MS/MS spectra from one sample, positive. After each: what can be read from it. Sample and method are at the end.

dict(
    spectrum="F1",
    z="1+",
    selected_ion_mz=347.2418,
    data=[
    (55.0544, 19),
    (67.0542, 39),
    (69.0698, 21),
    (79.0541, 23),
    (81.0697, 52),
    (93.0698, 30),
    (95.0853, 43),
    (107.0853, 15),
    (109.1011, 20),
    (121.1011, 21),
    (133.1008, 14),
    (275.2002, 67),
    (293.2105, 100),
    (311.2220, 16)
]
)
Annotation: Likely formula C18H34O6 ([M+H]+, ion C18H35O6+). Class: Fatty Acyls. Confidence 0.98. RT = 322 s.
Peak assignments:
  55.0544 = C4H7+
  67.0542 = C5H7+
  69.0698 = C5H9+
  79.0541 = C6H7+
  81.0697 = C6H9+
  93.0698 = C7H9+
  95.0853 = C7H11+
  107.0853 = C8H11+
  109.1011 = C8H13+
  121.1011 = C9H13+
  133.1008 = C10H13+
  275.2002 = C18H27O2+ loss of H8O4
  293.2105 = C18H29O3+ loss of 3 H2O
  311.2220 = C18H31O4+ loss of 2 H2O
Possible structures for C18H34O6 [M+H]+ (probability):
  Phloionic acid, O=C(O)CCCCCCCC(O)C(O)CCCCCCCC(=O)O: 0.30
  not listed: 0.70

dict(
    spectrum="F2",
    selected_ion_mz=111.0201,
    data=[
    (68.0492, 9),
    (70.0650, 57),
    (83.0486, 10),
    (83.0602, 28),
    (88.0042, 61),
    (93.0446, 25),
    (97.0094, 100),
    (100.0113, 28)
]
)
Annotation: Not annotated. RT = 333 s

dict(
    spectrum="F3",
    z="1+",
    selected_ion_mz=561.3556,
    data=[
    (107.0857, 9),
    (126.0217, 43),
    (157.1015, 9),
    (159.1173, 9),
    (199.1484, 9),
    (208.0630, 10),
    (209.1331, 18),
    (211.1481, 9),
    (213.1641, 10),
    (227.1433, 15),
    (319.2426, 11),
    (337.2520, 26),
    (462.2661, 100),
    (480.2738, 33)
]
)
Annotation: Likely formula C28H49NO7S ([M+NH4]+, ion C28H53N2O7S+). Confidence 0.84. RT = 340 s.
Peak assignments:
  107.0857 = C8H11+
  126.0217 = C2H8NO3S+
  157.1015 = C12H13+
  159.1173 = C12H15+
  199.1484 = C15H19+
  208.0630 = C7H14NO4S+
  209.1331 = C16H17+
  211.1481 = C16H19+
  213.1641 = C16H21+
  227.1433 = C16H19O+
  337.2520 = C16H37N2O3S+
  462.2661 = C26H40NO4S+ loss of C2H13NO3
Possible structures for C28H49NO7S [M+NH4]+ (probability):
  CCOC1CCC2(C)C(C1)CC(O)C1C2CC(O)C2(C)C(C(C)CCC(=O)NCCS(=O)(=O)O)CCC12 (in silico): 0.07
  CCOC1CC2CC(O)CCC2(C)C2CC(O)C3(C)C(C(C)CCC(=O)NCCS(=O)(=O)O)CCC3C12 (in silico): 0.06
  not listed: 0.87

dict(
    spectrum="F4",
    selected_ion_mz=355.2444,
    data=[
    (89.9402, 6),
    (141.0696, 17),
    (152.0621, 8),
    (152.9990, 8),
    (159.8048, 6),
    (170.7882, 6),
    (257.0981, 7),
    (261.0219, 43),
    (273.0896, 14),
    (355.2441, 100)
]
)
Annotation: The ion is C18H36NaO5+. Another ion of the same compound would help confirm this. RT = 330 s

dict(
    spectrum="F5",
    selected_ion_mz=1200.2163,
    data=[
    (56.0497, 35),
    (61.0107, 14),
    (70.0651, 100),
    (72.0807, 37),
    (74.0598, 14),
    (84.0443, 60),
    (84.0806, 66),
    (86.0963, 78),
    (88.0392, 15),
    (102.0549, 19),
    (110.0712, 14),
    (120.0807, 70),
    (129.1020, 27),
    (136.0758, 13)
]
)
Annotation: Small ions: 136.0758 C8H10NO+, 129.1020 C6H13N2O+, 120.0807 C8H10N+, 110.0712 C5H8N3+, 102.0549 C4H8NO2+, 88.0392 C3H6NO2+, 86.0963 C5H12N+, 84.0806 C5H10N+, 84.0443 C4H6NO+, 74.0598 C3H8NO+, 72.0807 C4H10N+, 70.0651 C4H8N+, 56.0497 C3H6N+. Often a marker: 120.0807 (phenylalanine immonium), 86.0963 (leucine or isoleucine immonium), 84.0806 (lysine or pipecolate immonium); isomers are possible. RT = 314 s

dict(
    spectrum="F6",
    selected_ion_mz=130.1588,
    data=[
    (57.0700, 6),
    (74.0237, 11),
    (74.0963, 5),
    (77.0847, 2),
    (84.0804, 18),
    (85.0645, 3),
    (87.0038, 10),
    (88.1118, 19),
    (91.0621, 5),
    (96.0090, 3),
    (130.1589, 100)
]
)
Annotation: The ion is C8H20N+. Possibly formed in the source. RT = 319 s

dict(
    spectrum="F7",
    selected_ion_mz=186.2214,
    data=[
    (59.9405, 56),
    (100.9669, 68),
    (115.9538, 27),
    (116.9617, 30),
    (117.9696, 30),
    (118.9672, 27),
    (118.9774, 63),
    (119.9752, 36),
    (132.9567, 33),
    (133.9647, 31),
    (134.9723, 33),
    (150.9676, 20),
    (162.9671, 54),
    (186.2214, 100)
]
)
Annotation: The ion is C12H28N+. Some main peaks are unassigned, so the spectrum may be mixed. RT = 333 s

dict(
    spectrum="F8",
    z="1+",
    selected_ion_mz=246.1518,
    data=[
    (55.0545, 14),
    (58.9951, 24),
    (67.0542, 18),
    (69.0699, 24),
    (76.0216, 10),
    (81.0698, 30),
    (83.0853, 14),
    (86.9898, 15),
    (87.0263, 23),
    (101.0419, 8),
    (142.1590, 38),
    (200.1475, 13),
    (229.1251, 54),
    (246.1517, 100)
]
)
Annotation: Likely 2-octyl-1,3-thiazolidine-4-carboxylic acid, CCCCCCCCC1NC(C(=O)O)CS1 (C12H23NO2S, [M+H]+). Class: Carboxylic acids and derivatives. Confidence 0.70. RT = 344 s.
Peak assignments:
  55.0545 = C4H7+ loss of C8H17NO2S
  58.9951 = C2H3S+ loss of C10H21NO2
  67.0542 = C5H7+ loss of C7H17NO2S
  69.0699 = C5H9+ loss of C7H15NO2S
  76.0216 = C2H6NS+ loss of C10H18O2
  81.0698 = C6H9+ loss of C6H15NO2S
  83.0853 = C6H11+ loss of C6H13NO2S
  86.9898 = C3H3OS+ loss of C9H21NO
  87.0263 = C4H7S+ loss of C8H17NO2
  101.0419 = C5H9S+ loss of C7H15NO2
  142.1590 = C9H20N+ loss of C3H4O2S
  229.1251 = C12H21O2S+ loss of NH3
  246.1517 = C12H24NO2S+ precursor
Possible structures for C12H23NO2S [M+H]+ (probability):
  2-octyl-1,3-thiazolidine-4-carboxylic acid, CCCCCCCCC1NC(C(=O)O)CS1: 0.70
  not listed: 0.30

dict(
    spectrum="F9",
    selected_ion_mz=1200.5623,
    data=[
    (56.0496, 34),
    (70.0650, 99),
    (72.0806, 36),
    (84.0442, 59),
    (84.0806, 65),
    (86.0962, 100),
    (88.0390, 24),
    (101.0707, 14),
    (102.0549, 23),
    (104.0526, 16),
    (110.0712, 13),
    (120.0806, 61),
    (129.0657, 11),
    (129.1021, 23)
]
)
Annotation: Small ions: 129.1021 C6H13N2O+, 129.0657 C5H9N2O2+, 120.0806 C8H10N+, 110.0712 C5H8N3+, 102.0549 C4H8NO2+, 101.0707 C4H9N2O+, 88.0390 C3H6NO2+, 86.0962 C5H12N+, 84.0806 C5H10N+, 84.0442 C4H6NO+, 72.0806 C4H10N+, 70.0650 C4H8N+, 56.0496 C3H6N+. Often a marker: 120.0806 (phenylalanine immonium), 86.0962 (leucine or isoleucine immonium), 84.0806 (lysine or pipecolate immonium); isomers are possible. RT = 314 s

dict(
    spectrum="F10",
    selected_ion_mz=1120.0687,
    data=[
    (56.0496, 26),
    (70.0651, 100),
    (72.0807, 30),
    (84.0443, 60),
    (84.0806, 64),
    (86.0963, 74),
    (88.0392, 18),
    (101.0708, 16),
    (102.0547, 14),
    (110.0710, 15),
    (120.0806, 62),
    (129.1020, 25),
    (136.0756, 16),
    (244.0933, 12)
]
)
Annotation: Small ions: 136.0756 C8H10NO+, 129.1020 C6H13N2O+, 120.0806 C8H10N+, 110.0710 C5H8N3+, 102.0547 C4H8NO2+, 101.0708 C4H9N2O+, 88.0392 C3H6NO2+, 86.0963 C5H12N+, 84.0806 C5H10N+, 84.0443 C4H6NO+, 72.0807 C4H10N+, 70.0651 C4H8N+, 56.0496 C3H6N+. Often a marker: 136.0756 (tyrosine immonium), 120.0806 (phenylalanine immonium), 86.0963 (leucine or isoleucine immonium); isomers are possible. RT = 314 s

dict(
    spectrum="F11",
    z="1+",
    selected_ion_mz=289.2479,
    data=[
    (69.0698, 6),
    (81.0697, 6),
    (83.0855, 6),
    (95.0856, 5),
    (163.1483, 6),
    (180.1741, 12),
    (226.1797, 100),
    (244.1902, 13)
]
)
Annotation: Best ion formula, uncertain: C15H33N2O3+. Confidence 0.61. RT = 327 s.
Peak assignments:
  69.0698 = C5H9+
  81.0697 = C6H9+
  83.0855 = C6H11+
  95.0856 = C7H11+ loss of C8H22N2O3
  163.1483 = C12H19+ loss of C3H14N2O3
  180.1741 = C12H22N+ loss of C3H11NO3
  226.1797 = C13H24NO2+ loss of C2H9NO
  244.1902 = C13H26NO3+ loss of C2H7N

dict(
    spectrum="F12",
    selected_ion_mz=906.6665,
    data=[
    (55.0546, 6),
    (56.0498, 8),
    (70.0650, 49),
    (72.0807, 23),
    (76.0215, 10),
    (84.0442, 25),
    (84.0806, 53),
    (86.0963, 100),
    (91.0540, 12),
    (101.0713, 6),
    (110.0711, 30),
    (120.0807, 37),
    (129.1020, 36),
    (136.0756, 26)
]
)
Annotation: Small ions: 136.0756 C8H10NO+, 129.1020 C6H13N2O+, 120.0807 C8H10N+, 110.0711 C5H8N3+, 101.0713 C4H9N2O+, 91.0540 C7H7+, 86.0963 C5H12N+, 84.0806 C5H10N+, 84.0442 C4H6NO+, 72.0807 C4H10N+, 70.0650 C4H8N+, 56.0498 C3H6N+, 55.0546 C4H7+. Often a marker: 136.0756 (tyrosine immonium), 120.0807 (phenylalanine immonium), 110.0711 (histidine immonium); isomers are possible. RT = 341 s

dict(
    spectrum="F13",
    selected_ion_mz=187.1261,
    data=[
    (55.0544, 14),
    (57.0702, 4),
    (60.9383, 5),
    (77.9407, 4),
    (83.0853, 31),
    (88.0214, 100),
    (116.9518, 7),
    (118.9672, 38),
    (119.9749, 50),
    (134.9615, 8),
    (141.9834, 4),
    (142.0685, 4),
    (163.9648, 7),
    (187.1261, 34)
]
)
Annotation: Likely 3-cyclohexyl-1,1-dimethylthiourea, CN(C)C(=S)NC1CCCCC1 (C9H18N2S, [M+H]+). Confidence 0.73. RT = 332 s.
Peak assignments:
  55.0544 = C4H7+ loss of C5H12N2S
  57.0702 = C4H9+ loss of C5H10N2S
  83.0853 = C6H11+ from *C1CCCCC1
  88.0214 = C3H6NS+ loss of C6H13N
  142.0685 = C7H12NS+ loss of C2H7N
  187.1261 = C9H19N2S+ precursor
Possible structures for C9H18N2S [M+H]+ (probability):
  3-cyclohexyl-1,1-dimethylthiourea, CN(C)C(=S)NC1CCCCC1: 0.73
  not listed: 0.27

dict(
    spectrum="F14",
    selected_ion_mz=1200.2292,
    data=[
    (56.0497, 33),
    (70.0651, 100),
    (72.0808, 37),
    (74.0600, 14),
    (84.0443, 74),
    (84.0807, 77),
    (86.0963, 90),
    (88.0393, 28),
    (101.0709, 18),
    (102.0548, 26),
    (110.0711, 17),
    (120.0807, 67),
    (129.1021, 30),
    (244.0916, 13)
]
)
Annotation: Small ions: 129.1021 C6H13N2O+, 120.0807 C8H10N+, 110.0711 C5H8N3+, 102.0548 C4H8NO2+, 101.0709 C4H9N2O+, 88.0393 C3H6NO2+, 86.0963 C5H12N+, 84.0807 C5H10N+, 84.0443 C4H6NO+, 74.0600 C3H8NO+, 72.0808 C4H10N+, 70.0651 C4H8N+, 56.0497 C3H6N+. Often a marker: 120.0807 (phenylalanine immonium), 110.0711 (histidine immonium), 86.0963 (leucine or isoleucine immonium); isomers are possible. RT = 310 s

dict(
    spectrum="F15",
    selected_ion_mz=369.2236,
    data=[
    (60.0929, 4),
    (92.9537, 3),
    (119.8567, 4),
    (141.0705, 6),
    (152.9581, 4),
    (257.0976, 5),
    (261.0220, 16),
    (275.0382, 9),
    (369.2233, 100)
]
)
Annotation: Best ion formula, uncertain: C18H34NaO6+. A better scan would help confirm this. RT = 322 s

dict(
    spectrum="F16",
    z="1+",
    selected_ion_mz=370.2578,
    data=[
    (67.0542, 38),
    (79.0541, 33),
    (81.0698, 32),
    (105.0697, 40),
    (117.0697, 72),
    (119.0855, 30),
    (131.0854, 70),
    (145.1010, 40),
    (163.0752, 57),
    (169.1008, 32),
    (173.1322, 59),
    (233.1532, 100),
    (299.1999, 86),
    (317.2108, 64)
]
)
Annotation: The ion is C20H36NO5+. Confidence 1.00. RT = 347 s.
Peak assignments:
  67.0542 = C5H7+
  79.0541 = C6H7+
  81.0698 = C6H9+
  105.0697 = C8H9+
  117.0697 = C9H9+
  119.0855 = C9H11+
  131.0854 = C10H11+
  145.1010 = C11H13+
  163.0752 = C10H11O2+
  169.1008 = C13H13+
  173.1322 = C13H17+ loss of C7H19NO5
  299.1999 = C20H27O2+ loss of H9NO3
  317.2108 = C20H29O3+ loss of 2 H2O + NH3

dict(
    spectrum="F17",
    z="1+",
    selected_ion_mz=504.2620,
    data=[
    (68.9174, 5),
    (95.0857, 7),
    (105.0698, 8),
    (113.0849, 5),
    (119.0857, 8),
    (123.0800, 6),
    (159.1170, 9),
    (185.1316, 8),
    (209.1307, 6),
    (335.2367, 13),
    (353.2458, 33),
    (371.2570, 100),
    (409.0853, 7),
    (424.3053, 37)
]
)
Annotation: The ion is C24H42NO8S+. A better scan would help confirm this. Some main peaks are unassigned, so the spectrum may be mixed. RT = 348 s

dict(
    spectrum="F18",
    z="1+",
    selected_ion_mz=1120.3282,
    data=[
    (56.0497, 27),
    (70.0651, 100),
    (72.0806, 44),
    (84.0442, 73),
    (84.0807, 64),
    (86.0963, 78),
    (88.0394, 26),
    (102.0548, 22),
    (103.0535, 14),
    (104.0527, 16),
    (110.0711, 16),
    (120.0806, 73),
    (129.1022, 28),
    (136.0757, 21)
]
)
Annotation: Small ions: 136.0757 C8H10NO+, 129.1022 C6H13N2O+, 120.0806 C8H10N+, 110.0711 C5H8N3+, 102.0548 C4H8NO2+, 88.0394 C3H6NO2+, 86.0963 C5H12N+, 84.0807 C5H10N+, 84.0442 C4H6NO+, 72.0806 C4H10N+, 70.0651 C4H8N+, 56.0497 C3H6N+. Often a marker: 136.0757 (tyrosine immonium), 120.0806 (phenylalanine immonium), 110.0711 (histidine immonium); isomers are possible. RT = 316 s

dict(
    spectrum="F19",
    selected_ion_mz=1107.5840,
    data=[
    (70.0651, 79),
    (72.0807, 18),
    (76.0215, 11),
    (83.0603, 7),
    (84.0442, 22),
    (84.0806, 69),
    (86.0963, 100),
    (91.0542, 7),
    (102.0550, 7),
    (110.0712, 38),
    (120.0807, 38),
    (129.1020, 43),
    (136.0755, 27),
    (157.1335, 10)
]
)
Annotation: Small ions: 157.1335 C8H17N2O+, 136.0755 C8H10NO+, 129.1020 C6H13N2O+, 120.0807 C8H10N+, 110.0712 C5H8N3+, 102.0550 C4H8NO2+, 91.0542 C7H7+, 86.0963 C5H12N+, 84.0806 C5H10N+, 84.0442 C4H6NO+, 83.0603 C4H7N2+, 72.0807 C4H10N+, 70.0651 C4H8N+. Often a marker: 136.0755 (tyrosine immonium), 120.0807 (phenylalanine immonium), 110.0712 (histidine immonium); isomers are possible. RT = 336 s

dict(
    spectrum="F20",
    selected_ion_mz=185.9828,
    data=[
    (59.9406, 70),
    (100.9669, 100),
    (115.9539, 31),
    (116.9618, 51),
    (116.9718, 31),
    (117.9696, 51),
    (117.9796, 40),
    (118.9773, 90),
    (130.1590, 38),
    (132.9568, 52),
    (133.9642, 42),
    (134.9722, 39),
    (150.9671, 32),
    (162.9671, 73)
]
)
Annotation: Likely inorganic or metal-containing ion. Confidence 0.80. RT = 334 s

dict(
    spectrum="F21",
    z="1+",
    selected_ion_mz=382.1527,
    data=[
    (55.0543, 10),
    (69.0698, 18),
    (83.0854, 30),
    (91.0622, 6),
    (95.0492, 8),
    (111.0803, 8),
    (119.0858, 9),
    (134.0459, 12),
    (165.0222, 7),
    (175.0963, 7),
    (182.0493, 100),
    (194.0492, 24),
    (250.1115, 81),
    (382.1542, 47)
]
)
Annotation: Likely CSc1nc(NCC=C(C)C)c2ncn(C3OC(CO)C(O)C3O)c2n1 (C16H23N5O4S, [M+H]+). Class: Purine nucleosides. Confidence 0.75. RT = 330 s.
Peak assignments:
  55.0543 = C4H7+ from *C=C(C)C
  69.0698 = C5H9+ from *CC=C(C)C
  83.0854 = C6H11+
  95.0492 = C6H7O+
  111.0803 = C7H11O+
  119.0858 = C9H11+
  134.0459 = C5H4N5+
  175.0963 = C8H15O4+
  182.0493 = C6H8N5S+
  194.0492 = C7H8N5S+ loss of C9H16O4
  250.1115 = C11H16N5S+ from *n1cnc2c(NCC=C(C)C)nc(SC)nc21
  382.1542 = C16H24N5O4S+ precursor
Possible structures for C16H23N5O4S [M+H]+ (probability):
  CSc1nc(NCC=C(C)C)c2ncn(C3OC(CO)C(O)C3O)c2n1: 0.75
  not listed: 0.25

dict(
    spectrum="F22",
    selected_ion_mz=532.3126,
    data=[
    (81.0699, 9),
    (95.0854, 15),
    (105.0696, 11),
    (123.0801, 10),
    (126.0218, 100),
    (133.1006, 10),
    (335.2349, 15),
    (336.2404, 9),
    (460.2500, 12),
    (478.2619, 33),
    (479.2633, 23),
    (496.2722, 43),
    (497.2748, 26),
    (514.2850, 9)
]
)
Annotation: Likely formula C26H43NO7S ([M+NH4]+, ion C26H47N2O7S+). The selected precursor is its M+1 isotope peak. Confidence 0.90. RT = 312 s

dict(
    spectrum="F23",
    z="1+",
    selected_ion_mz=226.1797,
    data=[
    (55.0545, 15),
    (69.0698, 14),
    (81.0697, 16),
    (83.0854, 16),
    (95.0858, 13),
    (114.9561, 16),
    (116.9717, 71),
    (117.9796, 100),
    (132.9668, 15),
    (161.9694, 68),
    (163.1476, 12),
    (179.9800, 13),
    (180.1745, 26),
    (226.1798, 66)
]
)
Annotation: The ion is C13H24NO2+. A better scan would help confirm this. Some main peaks are unassigned, so the spectrum may be mixed. RT = 327 s

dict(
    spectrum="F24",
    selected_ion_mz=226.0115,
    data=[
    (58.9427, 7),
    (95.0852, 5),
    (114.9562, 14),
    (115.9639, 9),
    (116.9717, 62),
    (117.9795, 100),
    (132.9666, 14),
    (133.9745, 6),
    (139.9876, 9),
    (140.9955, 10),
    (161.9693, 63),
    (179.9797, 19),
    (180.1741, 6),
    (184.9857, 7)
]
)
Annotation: Likely inorganic or metal-containing ion. Confidence 0.80. RT = 328 s

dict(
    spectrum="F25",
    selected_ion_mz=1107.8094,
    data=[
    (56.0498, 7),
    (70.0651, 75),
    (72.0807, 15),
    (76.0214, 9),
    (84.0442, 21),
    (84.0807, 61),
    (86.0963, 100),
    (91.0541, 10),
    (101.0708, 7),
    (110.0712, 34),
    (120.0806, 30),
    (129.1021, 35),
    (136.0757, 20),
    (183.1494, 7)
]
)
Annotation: Small ions: 136.0757 C8H10NO+, 129.1021 C6H13N2O+, 120.0806 C8H10N+, 110.0712 C5H8N3+, 101.0708 C4H9N2O+, 91.0541 C7H7+, 86.0963 C5H12N+, 84.0807 C5H10N+, 84.0442 C4H6NO+, 72.0807 C4H10N+, 70.0651 C4H8N+, 56.0498 C3H6N+. Often a marker: 136.0757 (tyrosine immonium), 120.0806 (phenylalanine immonium), 110.0712 (histidine immonium); isomers are possible. RT = 336 s

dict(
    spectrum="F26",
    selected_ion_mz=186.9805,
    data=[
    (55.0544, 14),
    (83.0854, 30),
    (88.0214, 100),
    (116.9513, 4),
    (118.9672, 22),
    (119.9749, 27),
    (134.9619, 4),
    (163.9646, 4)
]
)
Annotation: Likely inorganic or metal-containing ion. A better scan would help confirm this. Confidence 0.77. RT = 334 s

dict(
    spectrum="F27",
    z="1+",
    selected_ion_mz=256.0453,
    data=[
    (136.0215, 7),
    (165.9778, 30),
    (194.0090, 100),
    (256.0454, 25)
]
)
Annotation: Likely 2-[2-(1,3-benzothiazol-2-ylsulfanyl)ethoxy]ethanol, OCCOCCSc1nc2ccccc2s1 (C11H13NO2S2, [M+H]+). Class: Benzothiazoles. Confidence 0.79. RT = 335 s.
Peak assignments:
  136.0215 = C7H6NS+ from *c1nc2ccccc2s1
  165.9778 = C7H4NS2+ from *Sc1nc2ccccc2s1
  194.0090 = C9H8NS2+ from *CCSc1nc2ccccc2s1
  256.0454 = C11H14NO2S2+ precursor
Possible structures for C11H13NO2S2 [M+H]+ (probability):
  2-[2-(1,3-benzothiazol-2-ylsulfanyl)ethoxy]ethanol, OCCOCCSc1nc2ccccc2s1: 0.79
  not listed: 0.21

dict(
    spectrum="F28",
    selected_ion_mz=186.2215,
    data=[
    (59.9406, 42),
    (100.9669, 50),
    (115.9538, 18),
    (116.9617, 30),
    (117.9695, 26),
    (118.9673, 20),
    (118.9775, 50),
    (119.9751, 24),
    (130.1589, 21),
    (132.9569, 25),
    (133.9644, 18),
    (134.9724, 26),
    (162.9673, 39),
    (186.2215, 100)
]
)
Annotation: The ion is C12H28N+. Some main peaks are unassigned, so the spectrum may be mixed. RT = 312 s

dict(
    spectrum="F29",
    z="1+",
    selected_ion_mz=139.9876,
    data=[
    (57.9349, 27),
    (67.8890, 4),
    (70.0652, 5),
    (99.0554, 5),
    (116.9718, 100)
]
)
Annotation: Likely inorganic or metal-containing ion. A better scan would help confirm this. Confidence 0.78. RT = 334 s

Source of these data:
Organism: Mus musculus
Mass spectrometer: Q Exactive
Extract: 70% methanol
Genotype: wild type
Material: cecum
Dataset: BAAT knockout mouse metabolome
Repository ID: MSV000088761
